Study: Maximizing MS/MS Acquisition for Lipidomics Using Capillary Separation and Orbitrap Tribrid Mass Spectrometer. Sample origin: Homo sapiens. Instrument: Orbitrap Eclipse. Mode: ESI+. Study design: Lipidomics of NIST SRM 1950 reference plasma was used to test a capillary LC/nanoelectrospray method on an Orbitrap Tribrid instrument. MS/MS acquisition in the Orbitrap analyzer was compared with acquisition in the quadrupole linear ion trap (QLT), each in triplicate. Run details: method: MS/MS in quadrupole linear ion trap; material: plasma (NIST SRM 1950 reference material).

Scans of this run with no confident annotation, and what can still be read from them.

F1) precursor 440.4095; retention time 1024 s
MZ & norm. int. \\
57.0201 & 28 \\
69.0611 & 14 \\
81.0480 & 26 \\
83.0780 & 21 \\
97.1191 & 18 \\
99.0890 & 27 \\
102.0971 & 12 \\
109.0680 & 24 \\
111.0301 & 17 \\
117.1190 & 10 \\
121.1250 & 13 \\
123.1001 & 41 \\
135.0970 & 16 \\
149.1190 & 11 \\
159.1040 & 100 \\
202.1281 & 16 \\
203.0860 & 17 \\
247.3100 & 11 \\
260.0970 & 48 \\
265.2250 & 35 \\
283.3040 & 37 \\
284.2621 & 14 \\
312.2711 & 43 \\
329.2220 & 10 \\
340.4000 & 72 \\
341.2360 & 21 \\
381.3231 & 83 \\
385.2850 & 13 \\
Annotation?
Ion formula probably C27H54NO3+. Much of the strong signal is not assigned to this ion.

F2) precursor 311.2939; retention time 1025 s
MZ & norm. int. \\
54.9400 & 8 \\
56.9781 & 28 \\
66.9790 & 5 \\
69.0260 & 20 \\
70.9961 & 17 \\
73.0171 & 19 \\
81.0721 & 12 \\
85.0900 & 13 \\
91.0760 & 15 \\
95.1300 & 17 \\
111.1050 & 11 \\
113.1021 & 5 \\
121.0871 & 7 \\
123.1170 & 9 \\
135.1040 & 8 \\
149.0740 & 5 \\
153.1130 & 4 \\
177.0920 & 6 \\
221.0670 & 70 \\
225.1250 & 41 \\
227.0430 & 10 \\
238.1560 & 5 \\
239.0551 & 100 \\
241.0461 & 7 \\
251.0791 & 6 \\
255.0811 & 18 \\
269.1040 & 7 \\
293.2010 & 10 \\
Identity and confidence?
Ion formula probably C20H39O2+. A better scan would help confirm this. Much of the strong signal is not assigned to this ion.

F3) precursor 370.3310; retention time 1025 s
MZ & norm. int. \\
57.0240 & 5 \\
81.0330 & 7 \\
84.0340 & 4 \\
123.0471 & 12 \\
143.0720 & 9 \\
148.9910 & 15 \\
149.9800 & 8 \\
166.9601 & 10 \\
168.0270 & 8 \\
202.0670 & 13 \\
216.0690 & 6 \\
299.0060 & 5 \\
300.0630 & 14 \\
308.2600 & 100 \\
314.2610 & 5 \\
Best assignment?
The ion is C22H44NO3+. A better scan would help confirm this.

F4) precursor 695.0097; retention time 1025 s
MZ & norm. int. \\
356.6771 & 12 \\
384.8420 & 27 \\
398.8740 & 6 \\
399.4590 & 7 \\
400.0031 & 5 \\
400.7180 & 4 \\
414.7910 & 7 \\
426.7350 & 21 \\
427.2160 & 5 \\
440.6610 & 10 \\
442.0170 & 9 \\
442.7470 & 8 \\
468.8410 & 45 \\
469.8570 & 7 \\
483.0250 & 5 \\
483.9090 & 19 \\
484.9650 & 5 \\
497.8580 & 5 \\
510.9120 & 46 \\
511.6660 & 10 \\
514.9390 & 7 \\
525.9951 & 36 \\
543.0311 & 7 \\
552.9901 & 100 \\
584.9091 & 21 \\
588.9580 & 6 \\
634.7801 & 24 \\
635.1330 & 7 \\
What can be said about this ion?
Reads as inorganic or metal-containing ion. Confidence 0.65.

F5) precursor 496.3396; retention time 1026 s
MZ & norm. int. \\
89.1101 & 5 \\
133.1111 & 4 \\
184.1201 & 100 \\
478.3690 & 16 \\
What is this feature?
Ion formula probably C24H51NO7P+. A better scan would help confirm this. Much of the strong signal is not assigned to this ion.

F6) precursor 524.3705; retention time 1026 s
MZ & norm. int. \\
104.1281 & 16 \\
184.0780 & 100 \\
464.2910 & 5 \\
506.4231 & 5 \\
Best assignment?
Ion formula probably C26H55NO7P+. Much of the strong signal is not assigned to this ion.

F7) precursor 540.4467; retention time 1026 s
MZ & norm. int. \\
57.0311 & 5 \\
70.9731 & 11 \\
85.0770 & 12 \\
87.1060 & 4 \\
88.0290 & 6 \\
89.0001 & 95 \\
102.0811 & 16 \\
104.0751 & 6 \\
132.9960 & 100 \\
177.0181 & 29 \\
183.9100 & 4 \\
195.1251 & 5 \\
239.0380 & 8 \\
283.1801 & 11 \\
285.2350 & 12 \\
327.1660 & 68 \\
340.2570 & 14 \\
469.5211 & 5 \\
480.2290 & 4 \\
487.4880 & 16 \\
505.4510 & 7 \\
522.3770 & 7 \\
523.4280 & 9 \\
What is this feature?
The ion is C28H62NO8+. A better scan would help confirm this. Much of the strong signal is not assigned to this ion.

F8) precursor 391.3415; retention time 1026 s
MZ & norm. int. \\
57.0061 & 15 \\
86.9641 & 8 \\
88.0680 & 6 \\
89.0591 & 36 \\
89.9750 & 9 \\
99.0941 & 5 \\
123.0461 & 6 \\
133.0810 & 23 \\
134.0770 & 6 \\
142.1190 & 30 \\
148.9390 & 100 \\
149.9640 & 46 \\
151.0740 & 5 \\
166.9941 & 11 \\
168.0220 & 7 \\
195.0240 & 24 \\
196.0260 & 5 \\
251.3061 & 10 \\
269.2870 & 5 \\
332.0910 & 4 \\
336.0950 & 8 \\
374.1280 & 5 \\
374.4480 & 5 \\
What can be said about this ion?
Ion formula probably C22H47O5+. A better scan would help confirm this. Much of the strong signal is not assigned to this ion.

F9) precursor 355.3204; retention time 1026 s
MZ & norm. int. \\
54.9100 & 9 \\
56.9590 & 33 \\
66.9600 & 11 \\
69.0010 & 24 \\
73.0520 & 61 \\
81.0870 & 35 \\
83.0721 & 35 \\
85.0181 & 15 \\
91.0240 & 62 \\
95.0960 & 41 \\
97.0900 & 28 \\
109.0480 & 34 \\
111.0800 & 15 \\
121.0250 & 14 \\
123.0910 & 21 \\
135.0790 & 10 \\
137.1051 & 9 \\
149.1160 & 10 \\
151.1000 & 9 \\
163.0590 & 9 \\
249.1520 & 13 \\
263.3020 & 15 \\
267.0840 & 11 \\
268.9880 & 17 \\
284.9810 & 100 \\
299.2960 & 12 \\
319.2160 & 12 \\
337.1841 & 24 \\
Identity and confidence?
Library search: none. Formula: undetermined.

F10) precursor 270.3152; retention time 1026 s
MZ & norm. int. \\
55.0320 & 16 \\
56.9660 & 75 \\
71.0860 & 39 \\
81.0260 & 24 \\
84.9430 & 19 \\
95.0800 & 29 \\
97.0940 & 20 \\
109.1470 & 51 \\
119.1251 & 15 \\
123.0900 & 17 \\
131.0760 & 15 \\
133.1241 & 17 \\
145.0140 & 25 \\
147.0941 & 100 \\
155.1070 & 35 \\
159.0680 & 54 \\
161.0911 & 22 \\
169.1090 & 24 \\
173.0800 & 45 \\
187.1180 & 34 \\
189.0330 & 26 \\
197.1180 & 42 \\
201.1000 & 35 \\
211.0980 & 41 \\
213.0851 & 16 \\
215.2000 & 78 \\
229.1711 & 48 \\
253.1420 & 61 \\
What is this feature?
Ion formula probably C18H40N+. Much of the strong signal is not assigned to this ion.

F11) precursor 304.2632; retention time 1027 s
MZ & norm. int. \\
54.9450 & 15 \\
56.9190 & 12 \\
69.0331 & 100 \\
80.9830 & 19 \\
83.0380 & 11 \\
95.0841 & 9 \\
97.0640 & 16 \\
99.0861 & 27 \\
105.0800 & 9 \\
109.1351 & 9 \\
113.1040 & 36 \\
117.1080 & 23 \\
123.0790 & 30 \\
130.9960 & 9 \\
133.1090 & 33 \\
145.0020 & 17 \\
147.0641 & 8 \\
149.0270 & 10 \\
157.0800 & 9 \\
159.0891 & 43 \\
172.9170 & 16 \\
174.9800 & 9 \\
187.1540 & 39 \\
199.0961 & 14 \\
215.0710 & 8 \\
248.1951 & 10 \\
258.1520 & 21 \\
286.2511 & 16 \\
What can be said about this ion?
Ion formula probably C20H34NO+. Much of the strong signal is not assigned to this ion.

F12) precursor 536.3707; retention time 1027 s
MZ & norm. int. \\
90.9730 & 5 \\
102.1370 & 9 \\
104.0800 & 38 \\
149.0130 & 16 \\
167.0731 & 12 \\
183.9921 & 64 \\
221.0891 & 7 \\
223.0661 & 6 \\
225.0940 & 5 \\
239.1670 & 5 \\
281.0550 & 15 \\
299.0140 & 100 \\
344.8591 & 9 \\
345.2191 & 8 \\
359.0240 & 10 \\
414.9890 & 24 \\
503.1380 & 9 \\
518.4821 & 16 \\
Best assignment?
Ion formula probably C27H55NO7P+. Much of the strong signal is not assigned to this ion.

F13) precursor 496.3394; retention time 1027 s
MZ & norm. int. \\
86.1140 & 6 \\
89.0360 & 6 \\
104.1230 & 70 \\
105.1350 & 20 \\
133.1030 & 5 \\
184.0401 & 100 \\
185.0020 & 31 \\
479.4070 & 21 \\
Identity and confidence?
Ion formula probably C24H51NO7P+. A better scan would help confirm this.

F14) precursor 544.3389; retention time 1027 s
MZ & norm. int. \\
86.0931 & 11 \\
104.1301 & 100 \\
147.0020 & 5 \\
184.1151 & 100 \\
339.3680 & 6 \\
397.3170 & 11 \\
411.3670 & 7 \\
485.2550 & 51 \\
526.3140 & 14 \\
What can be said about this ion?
Ion formula probably C28H51NO7P+. A better scan would help confirm this. Much of the strong signal is not assigned to this ion.

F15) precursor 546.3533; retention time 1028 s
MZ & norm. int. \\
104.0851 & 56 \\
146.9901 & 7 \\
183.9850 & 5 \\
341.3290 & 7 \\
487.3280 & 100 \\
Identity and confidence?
The ion is C26H54NNaO7P+. A better scan would help confirm this. Much of the strong signal is not assigned to this ion.

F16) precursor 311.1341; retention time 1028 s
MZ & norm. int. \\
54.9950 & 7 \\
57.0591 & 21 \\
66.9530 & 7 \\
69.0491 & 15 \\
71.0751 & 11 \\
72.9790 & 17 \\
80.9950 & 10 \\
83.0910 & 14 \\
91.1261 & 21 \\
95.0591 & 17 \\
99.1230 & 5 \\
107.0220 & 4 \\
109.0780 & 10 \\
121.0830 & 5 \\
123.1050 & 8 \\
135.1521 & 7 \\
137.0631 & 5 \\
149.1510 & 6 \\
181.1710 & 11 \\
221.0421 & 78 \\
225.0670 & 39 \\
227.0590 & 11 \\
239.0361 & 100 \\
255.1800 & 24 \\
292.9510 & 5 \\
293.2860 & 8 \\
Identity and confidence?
Reads as siloxane background ion. A better scan would help confirm this. Confidence 0.93.

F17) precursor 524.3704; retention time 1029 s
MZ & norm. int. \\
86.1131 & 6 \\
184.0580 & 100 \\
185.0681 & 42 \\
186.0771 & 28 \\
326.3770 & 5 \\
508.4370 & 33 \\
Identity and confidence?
Ion formula probably C26H55NO7P+.

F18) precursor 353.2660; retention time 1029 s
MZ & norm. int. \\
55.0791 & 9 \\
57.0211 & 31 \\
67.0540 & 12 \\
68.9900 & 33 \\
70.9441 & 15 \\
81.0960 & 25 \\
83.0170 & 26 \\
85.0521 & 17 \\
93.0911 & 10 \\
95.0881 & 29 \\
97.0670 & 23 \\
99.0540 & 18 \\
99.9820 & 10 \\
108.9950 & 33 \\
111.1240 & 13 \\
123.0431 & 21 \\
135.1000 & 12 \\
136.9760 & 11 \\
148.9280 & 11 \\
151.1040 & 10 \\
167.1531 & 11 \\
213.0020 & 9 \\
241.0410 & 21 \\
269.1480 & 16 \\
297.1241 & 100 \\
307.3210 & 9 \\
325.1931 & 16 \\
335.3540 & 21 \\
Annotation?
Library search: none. Formula: undetermined.

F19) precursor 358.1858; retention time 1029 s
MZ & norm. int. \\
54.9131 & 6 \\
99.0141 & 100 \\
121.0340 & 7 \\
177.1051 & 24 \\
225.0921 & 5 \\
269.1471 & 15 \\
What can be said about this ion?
Ion formula probably C17H28NO7+. A better scan would help confirm this. Much of the strong signal is not assigned to this ion.
